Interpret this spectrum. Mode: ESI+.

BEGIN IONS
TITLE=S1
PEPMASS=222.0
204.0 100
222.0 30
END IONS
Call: Likely Quinmerac, Cc1cnc2c(C(=O)O)c(Cl)ccc2c1 (C11H8ClNO2, [M+H]+). (p = 0.79).
Structure candidates for C11H8ClNO2 [M+H]+, most likely first: 0.79 Quinmerac, Cc1cnc2c(C(=O)O)c(Cl)ccc2c1; 0.04 1-amino-5-chloronaphthalene-2-carboxylic acid, Nc1c(C(=O)O)ccc2c(Cl)cccc12; 0.04 1-(4-chlorophenyl)-3-hydroxypyridin-4-one, O=c1ccn(-c2ccc(Cl)cc2)cc1O; 0.13 something else
